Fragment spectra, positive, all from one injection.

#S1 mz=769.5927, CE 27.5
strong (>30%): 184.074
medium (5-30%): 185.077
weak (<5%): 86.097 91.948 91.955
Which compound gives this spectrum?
Likely the lipid PC O-36:4 (C44H82NO7P, [M+H]+). What was isolated is the M+1 isotope of that ion. Estimated probability 0.76. Retention time: 10.5 min.

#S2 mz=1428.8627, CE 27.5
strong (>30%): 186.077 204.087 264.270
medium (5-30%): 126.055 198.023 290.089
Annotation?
[M+H]+ of C69H125N3O27; a weak lead is CCCCCCCCCCCCCC=CC(O)C(COC1OC(CO)C(OC2OC(CO)C(OC3OC(CO)C(O)C(O)C3NC(C)=O)C(OC3(C(=O)O)CC(O)C(NC(=O)CO)C(C(O)C(O)CO)O3)C2O)C(O)C1O)NC(=O)CCCCCCCCCCCCCCCCCCC or something close to it. Estimated probability 0.52. Retention time: 10.7 min.
Peak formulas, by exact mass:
126.055 C6H8NO2+
186.077 C8H12NO4+
204.087 C8H14NO5+
264.270 C18H34N+
290.089 C11H16NO8+
Possible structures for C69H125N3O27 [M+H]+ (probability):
41% CCCCCCCCCCCCCC=CC(O)C(COC1OC(CO)C(OC2OC(CO)C(OC3OC(CO)C(O)C(O)C3NC(C)=O)C(OC3(C(=O)O)CC(O)C(NC(=O)CO)C(C(O)C(O)CO)O3)C2O)C(O)C1O)NC(=O)CCCCCCCCCCCCCCCCCCC
59% something else

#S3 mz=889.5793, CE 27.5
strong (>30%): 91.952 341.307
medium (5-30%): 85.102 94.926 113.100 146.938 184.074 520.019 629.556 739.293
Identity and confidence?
Low-mass fragments fit 85.102 C6H13+. Retention time: 11.1 min.

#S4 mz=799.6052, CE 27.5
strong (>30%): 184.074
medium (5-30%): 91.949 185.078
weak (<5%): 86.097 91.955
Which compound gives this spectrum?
Tentative composition C45H85NO8P+. Retention time: 11.2 min.

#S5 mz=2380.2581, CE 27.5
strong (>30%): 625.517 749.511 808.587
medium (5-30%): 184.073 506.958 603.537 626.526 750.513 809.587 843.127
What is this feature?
Reads as multiply charged ion. Another ion of the same compound would help confirm this. Estimated probability 0.90. The spectrum may be mixed. Retention time: 11.4 min.

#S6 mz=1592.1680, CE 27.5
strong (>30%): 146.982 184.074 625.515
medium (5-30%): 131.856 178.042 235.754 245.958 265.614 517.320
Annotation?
Tentative composition C90H165N2O16P2+. Retention time: 11.4 min.
Peak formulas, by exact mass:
184.074 C5H15NO4P+
245.958 C3H6NO8P2+

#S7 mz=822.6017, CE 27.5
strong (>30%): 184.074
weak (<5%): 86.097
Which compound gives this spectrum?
Likely formula C47H84NO8P ([M+H]+, ion C47H85NO8P+). Estimated probability 0.90. The spectrum may be mixed. Retention time: 11.6 min.
Peak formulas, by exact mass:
184.074 C5H15NO4P+

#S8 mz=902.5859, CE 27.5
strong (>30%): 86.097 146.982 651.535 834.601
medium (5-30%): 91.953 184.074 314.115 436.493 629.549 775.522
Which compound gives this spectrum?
Tentative composition C49H86NNaO10P+. Another ion of the same compound would help confirm this. Estimated probability 0.57. Retention time: 11.6 min.
Peak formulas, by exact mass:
86.097 C5H12N+
146.982 C2H5NaO4P+

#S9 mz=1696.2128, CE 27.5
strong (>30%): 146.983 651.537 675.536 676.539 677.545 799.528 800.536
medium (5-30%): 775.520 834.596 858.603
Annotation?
Tentative composition C98H173N2O16P2+. Another ion of the same compound would help confirm this. Much of the strong signal is not assigned to this ion. Retention time: 11.8 min.

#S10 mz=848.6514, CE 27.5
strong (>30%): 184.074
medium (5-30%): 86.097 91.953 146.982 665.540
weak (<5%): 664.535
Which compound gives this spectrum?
Likely formula C50H90NO7P ([M+H]+, ion C50H91NO7P+). Estimated probability 0.82. Retention time: 11.9 min.
Peak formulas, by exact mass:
86.097 C5H12N+
184.074 C5H15NO4P+

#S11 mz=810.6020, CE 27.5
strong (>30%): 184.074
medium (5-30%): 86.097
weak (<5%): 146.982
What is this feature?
Likely formula C46H84NO8P ([M+H]+, ion C46H85NO8P+). Estimated probability 0.85. Retention time: 12.1 min.
Peak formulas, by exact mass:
86.097 C5H12N+
184.074 C5H15NO4P+

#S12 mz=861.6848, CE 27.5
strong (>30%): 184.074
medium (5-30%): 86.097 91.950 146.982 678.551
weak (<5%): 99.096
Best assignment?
Likely the lipid SM 46:6;O2 (C51H93N2O6P, [M+H]+). Estimated probability 0.79. Retention time: 12.1 min.
Peak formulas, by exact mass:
86.097 C5H12N+
184.074 C5H15NO4P+

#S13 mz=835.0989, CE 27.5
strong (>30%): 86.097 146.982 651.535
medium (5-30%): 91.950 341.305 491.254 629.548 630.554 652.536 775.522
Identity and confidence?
Low-mass fragments fit 86.097 C5H12N+. Retention time: 12.5 min.

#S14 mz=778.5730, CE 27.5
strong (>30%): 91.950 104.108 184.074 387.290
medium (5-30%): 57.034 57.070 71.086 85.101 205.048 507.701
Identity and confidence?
The ion is C45H81NO7P+. Class: Glycerophospholipids. Estimated probability 0.94. Retention time: 12.7 min.
Peak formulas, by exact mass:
57.034 C3H5O+
57.070 C4H9+
71.086 C5H11+
85.101 C6H13+
104.108 C5H14NO+
184.074 C5H15NO4P+
205.048 C4H14O7P+
387.290 C25H39O3+

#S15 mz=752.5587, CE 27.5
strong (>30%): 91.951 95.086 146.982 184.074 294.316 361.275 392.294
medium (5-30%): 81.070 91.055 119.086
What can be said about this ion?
The ion is C43H79NO7P+. Class: Glycerophospholipids. Estimated probability 0.99. Retention time: 12.7 min.
Peak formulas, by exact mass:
81.070 C6H9+
91.055 C7H7+
95.086 C7H11+
119.086 C9H11+
184.074 C5H15NO4P+
294.316 C20H40N+
361.275 C23H37O3+

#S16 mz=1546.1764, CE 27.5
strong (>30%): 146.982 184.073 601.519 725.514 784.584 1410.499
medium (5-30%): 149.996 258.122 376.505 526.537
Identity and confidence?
The ion is C84H168N2NaO16P2+. Another ion of the same compound would help confirm this. Much of the strong signal is not assigned to this ion. Retention time: 12.7 min.

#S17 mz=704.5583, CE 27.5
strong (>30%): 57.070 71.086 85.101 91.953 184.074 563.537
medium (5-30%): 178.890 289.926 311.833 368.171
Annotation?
Tentative composition C39H79NO7P+. Estimated probability 0.65. Retention time: 12.7 min.
Peak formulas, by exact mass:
57.070 C4H9+
71.086 C5H11+
85.101 C6H13+
184.074 C5H15NO4P+

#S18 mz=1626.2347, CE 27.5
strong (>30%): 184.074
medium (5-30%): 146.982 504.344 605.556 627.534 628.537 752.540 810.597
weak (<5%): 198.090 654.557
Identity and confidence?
Likely the lipid PC 37:1 (C45H88NO8P, [2M+Na]+). Another ion of the same compound would help confirm this. Estimated probability 0.89. Retention time: 12.9 min.

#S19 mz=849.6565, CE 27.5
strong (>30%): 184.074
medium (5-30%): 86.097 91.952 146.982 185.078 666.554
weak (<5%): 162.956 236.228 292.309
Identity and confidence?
Likely the lipid PC O-42:6 (C50H90NO7P, [M+H]+). What was isolated is the M+1 isotope of that ion. Estimated probability 0.81. Retention time: 13.1 min.

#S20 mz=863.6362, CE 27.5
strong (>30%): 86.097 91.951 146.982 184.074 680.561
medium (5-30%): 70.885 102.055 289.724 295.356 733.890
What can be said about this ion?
Tentative composition C50H89NO8P+. What was isolated is the M+1 isotope of that ion. Retention time: 13.2 min.

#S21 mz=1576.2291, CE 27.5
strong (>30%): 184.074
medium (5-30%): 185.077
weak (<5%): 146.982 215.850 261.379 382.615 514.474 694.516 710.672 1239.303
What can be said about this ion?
Likely the lipid PC 36:1 (C44H86NO8P, [2M+H]+). Another ion of the same compound would help confirm this. Estimated probability 0.90. Retention time: 13.3 min.
Peak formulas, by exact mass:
184.074 C5H15NO4P+

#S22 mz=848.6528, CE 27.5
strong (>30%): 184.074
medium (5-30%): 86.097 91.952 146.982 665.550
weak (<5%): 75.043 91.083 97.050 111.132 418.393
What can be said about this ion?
Likely formula C50H90NO7P ([M+H]+, ion C50H91NO7P+). This scan alone may not settle the call. Estimated probability 0.82. Retention time: 13.3 min.
Peak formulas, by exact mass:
86.097 C5H12N+
184.074 C5H15NO4P+

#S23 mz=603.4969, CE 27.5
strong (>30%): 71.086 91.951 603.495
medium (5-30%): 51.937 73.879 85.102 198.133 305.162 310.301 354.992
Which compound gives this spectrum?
Low-mass fragments fit 85.102 C6H13+, 71.086 C5H11+. Retention time: 13.5 min.

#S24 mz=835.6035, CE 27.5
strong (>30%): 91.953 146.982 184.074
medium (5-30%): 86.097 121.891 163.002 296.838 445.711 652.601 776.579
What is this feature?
Tentatively the lipid PC 40:6 (C48H84NO8P, [M+H]+). What was isolated is the M+1 isotope of that ion. Estimated probability 0.64. Retention time: 13.5 min.

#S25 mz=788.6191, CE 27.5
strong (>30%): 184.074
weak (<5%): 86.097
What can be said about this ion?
Likely formula C44H86NO8P ([M+H]+, ion C44H87NO8P+). Estimated probability 0.84. Retention time: 13.6 min.
Peak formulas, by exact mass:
184.074 C5H15NO4P+

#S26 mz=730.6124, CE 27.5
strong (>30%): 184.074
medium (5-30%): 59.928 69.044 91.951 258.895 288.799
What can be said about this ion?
Tentative composition C42H85NO6P+. This scan alone may not settle the call. Estimated probability 0.78. Retention time: 13.8 min.
Peak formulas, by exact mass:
184.074 C5H15NO4P+

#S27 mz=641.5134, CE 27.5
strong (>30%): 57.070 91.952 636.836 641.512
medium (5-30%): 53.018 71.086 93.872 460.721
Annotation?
Reads as inorganic or metal-containing ion. Estimated probability 0.65. Retention time: 13.8 min.

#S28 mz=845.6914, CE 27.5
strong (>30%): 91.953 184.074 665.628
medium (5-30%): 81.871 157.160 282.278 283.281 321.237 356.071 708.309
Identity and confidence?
Precursor loses C6H12O6 to 665.628. Low-mass fragments fit 157.160 C10H21O+. Retention time: 13.9 min.

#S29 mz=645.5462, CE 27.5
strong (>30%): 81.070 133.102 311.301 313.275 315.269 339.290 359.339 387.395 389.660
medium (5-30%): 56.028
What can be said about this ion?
Likely formula C41H72O5 ([M+H]+, ion C41H73O5+). Estimated probability 0.80. Retention time: 13.9 min.
Peak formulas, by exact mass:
81.070 C6H9+
133.102 C10H13+
313.275 C19H37O3+
315.269 C22H35O+
339.290 C21H39O3+

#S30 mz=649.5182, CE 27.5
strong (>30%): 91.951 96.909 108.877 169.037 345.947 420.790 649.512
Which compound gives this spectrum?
Reads as inorganic or metal-containing ion. Estimated probability 0.65. Retention time: 14.0 min.

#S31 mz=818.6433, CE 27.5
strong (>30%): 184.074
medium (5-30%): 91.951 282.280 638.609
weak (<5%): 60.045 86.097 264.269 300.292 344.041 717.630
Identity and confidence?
Tentative composition C47H90NNaO6P+. Another ion of the same compound would help confirm this. Estimated probability 0.87. Retention time: 14.1 min.
Peak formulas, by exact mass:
60.045 C2H6NO+
86.097 C5H12N+
282.280 C18H36NO+

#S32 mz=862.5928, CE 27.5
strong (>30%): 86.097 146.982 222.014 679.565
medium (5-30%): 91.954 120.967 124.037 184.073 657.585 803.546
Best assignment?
Tentative composition C47H86NNaO9P+. Another ion of the same compound would help confirm this. Estimated probability 0.52. The spectrum may be mixed. Retention time: 14.2 min.
Peak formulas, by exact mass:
86.097 C5H12N+
124.037 C4H7NNaO2+
146.982 C2H5NaO4P+
222.014 C4H10NNaO6P+

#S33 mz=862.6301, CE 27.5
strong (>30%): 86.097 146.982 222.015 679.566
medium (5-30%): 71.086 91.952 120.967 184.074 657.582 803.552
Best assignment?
Low-mass fragments fit 86.097 C5H12N+, 71.086 C5H11+. Retention time: 14.3 min.

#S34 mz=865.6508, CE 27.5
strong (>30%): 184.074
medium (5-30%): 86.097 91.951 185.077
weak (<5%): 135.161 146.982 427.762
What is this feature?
Likely the lipid PC 42:5 (C50H90NO8P, [M+H]+). What was isolated is the M+1 isotope of that ion. Estimated probability 0.73. Retention time: 14.3 min.

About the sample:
Mass spectrometer: Thermo Q Exactive Orbitrap
Study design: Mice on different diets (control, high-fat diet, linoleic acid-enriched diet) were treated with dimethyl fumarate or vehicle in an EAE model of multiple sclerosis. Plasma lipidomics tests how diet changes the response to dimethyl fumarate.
Run type: pooled QC
Sample: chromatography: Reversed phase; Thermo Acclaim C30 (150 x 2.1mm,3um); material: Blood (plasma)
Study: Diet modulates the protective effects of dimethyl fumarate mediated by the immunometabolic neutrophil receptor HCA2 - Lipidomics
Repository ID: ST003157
